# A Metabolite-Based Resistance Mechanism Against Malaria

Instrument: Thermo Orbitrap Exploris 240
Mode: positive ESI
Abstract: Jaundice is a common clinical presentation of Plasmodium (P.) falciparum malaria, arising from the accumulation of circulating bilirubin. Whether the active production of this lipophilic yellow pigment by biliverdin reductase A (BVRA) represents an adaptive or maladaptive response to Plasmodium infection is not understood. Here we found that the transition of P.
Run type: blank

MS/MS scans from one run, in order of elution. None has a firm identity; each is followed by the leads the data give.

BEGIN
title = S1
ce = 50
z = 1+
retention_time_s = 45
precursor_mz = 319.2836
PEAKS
(57.070,100.00)[C4H9+] (59.049,10.40)[C3H7O+] (71.086,45.29)[C5H11+] (73.017,10.34) (85.101,29.37)[C6H13+] (89.060,31.47) (163.900,10.19) (268.146,10.41)
END
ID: Likely Triethylene Glycol Monododecyl Ether, CCCCCCCCCCCCOCCOCCOCCO or a close isomer (C18H38O4, [M+H]+). Estimated probability 0.72.
Structure candidates for C18H38O4 [M+H]+, most likely first: 72% Triethylene Glycol Monododecyl Ether, CCCCCCCCCCCCOCCOCCOCCO; 28% other

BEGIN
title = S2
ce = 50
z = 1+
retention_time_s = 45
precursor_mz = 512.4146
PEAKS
(57.070,23.22)[C4H9+] (89.060,100.00)[C4H9O2+] (133.086,51.22)[C6H13O3+] (195.136,26.32) (213.910,24.99) (335.917,23.73) (379.361,25.20)
END
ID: [M+NH4]+ of C26H54O8; a weak lead is Dodecylheptaglycol, CCCCCCCCCCCCOCCOCCOCCOCCOCCOCCOCCO or something close to it. Estimated probability 0.68.
Structure candidates for C26H54O8 [M+NH4]+, most likely first: 68% Dodecylheptaglycol, CCCCCCCCCCCCOCCOCCOCCOCCOCCOCCOCCO; 32% other

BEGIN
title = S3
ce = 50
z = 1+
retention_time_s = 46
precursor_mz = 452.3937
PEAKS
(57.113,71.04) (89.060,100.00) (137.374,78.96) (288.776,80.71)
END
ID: The ion is C24H54NO6+. This scan alone may not settle the call. Much of the strong signal is not assigned to this ion.

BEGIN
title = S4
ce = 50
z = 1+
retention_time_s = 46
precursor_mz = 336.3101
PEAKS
(57.070,100.00)[C4H9+] (71.085,41.06)[C5H11+] (85.101,19.95)[C6H13+] (89.059,37.40) (294.071,20.86)
END
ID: [M+NH4]+ of C18H38O4; a weak lead is Triethylene Glycol Monododecyl Ether, CCCCCCCCCCCCOCCOCCOCCO or something close to it. Estimated probability 0.65.
Structure candidates for C18H38O4 [M+NH4]+, most likely first: 65% Triethylene Glycol Monododecyl Ether, CCCCCCCCCCCCOCCOCCOCCO; 3% 2-[2-[2-(5-methylundecoxy)ethoxy]ethoxy]ethanol, CCCCCCC(C)CCCCOCCOCCOCCO; 32% other

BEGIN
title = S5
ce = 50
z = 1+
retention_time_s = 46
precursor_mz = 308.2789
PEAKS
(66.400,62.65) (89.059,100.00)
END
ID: [M+NH4]+ of C16H34O4; a weak lead is 2-[2-(2-decoxyethoxy)ethoxy]ethanol, CCCCCCCCCCOCCOCCOCCO or something close to it. This ion alone may not settle the call. Estimated probability 0.60.

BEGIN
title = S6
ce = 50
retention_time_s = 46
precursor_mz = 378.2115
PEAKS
(79.054,83.98)[C6H7+] (93.070,68.41)[C7H9+] (98.006,46.90) (121.101,100.00)[C9H13+]
END
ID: Ion C17H32NO8+, likely [M+NH4]+ of C17H28O8; structure open. This scan alone may not settle the call. Estimated probability 0.89. The spectrum may be mixed.

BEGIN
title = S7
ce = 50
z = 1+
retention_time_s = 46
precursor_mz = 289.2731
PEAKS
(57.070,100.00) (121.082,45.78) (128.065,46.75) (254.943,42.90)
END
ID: Ion formula probably C17H37O3+. Much of the strong signal is not assigned to this ion.

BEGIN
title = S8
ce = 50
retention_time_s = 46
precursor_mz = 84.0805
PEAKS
(42.034,100.00)[C2H4N+] (44.887,20.78) (52.910,21.39) (60.753,21.30)
END
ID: Ion C5H10N+, likely [M+H]+ of C5H9N; structure open. This scan alone may not settle the call. Estimated probability 0.78.
Structure candidates for C5H9N [M+H]+, most likely first: 13% Pentanenitrile, CCCCC#N; 3% Isovaleronitrile, CC(C)CC#N; 84% other

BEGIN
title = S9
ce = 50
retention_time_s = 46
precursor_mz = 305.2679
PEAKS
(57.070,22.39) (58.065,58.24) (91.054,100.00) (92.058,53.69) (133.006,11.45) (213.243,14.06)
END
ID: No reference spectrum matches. No confident formula. The spectrum may be mixed.

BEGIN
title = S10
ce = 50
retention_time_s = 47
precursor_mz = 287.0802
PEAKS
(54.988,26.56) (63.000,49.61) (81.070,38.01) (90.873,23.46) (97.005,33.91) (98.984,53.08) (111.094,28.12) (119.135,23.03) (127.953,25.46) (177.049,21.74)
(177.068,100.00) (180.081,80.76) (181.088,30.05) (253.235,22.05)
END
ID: Ion formula probably C9H21O6P2+. This scan alone may not settle the call. The spectrum may be mixed.

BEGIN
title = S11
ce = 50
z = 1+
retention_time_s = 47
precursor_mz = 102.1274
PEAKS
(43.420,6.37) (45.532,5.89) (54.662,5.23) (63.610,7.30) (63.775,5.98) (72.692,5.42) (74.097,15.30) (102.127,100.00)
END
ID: The ion is C6H16N+. This scan alone may not settle the call.

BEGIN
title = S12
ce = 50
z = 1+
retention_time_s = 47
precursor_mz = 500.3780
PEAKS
(57.033,8.49)[C3H5O+] (59.049,100.00)[C3H7O+] (117.091,11.07)[C6H13O2+] (200.222,10.36)
END
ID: Likely PPG (8), CC(O)COC(C)COC(C)COC(C)COC(C)COC(C)COC(C)COC(C)CO (C24H50O9, [M+NH4]+). Estimated probability 0.79.
Structure candidates for C24H50O9 [M+NH4]+, most likely first: 79% PPG (8), CC(O)COC(C)COC(C)COC(C)COC(C)COC(C)COC(C)COC(C)CO; 21% other

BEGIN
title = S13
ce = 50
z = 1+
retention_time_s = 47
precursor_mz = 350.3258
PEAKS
(57.070,100.00)[C4H9+] (71.085,58.74)[C5H11+] (85.101,27.64)[C6H13+] (89.060,59.38) (133.086,8.36) (151.097,39.31)[C6H15O4+] (205.145,5.91)
END
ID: [M+NH4]+ of C19H40O4; a weak lead is 2-[2-(2-tridecoxyethoxy)ethoxy]ethanol, CCCCCCCCCCCCCOCCOCCOCCO or something close to it. Estimated probability 0.57.
Structure candidates for C19H40O4 [M+NH4]+, most likely first: 57% 2-[2-(2-tridecoxyethoxy)ethoxy]ethanol, CCCCCCCCCCCCCOCCOCCOCCO; 7% 2-[2-[2-(11-methyldodecoxy)ethoxy]ethoxy]ethanol, CC(C)CCCCCCCCCCOCCOCCOCCO; 36% other

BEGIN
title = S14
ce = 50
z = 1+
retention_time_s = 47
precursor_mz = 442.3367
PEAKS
(57.033,10.74)[C3H5O+] (59.049,100.00)[C3H7O+] (117.091,9.81)[C6H13O2+] (119.086,11.16)[C9H11+] (120.089,7.59) (235.158,4.28) (267.746,4.30)
END
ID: [M+NH4]+ of C21H44O8; best candidate, uncertain: PPG (7), CC(O)COC(C)COC(C)COC(C)COC(C)COC(C)COC(C)CO. Estimated probability 0.63.
Structure candidates for C21H44O8 [M+NH4]+, most likely first: 63% PPG (7), CC(O)COC(C)COC(C)COC(C)COC(C)COC(C)COC(C)CO; 37% other

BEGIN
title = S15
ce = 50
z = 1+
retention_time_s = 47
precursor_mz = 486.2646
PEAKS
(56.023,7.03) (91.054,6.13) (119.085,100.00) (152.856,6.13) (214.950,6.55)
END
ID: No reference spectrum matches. No confident formula.

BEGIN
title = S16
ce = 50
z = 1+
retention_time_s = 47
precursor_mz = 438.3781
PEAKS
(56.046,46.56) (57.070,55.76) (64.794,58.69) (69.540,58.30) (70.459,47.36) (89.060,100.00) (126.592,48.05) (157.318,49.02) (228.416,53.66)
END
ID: The ion is C23H52NO6+. This scan alone may not settle the call. Much of the strong signal is not assigned to this ion.

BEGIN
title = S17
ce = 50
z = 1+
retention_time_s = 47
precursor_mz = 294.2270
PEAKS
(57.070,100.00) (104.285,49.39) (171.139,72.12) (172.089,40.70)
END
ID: The ion is C14H32NO5+. Much of the strong signal is not assigned to this ion.

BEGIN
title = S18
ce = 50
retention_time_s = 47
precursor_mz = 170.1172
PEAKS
(55.054,81.93)[C4H7+] (83.094,100.00) (84.081,67.97)[C5H10N+] (86.036,73.49) (86.096,92.63)[C5H12N+] (147.050,60.06)
END
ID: Ion formula probably C9H16NO2+. Estimated probability 0.89.

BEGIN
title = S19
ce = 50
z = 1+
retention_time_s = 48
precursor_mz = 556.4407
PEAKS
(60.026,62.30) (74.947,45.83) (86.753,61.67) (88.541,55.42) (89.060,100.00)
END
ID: The ion is C28H62NO9+. This scan alone may not settle the call. Much of the strong signal is not assigned to this ion.
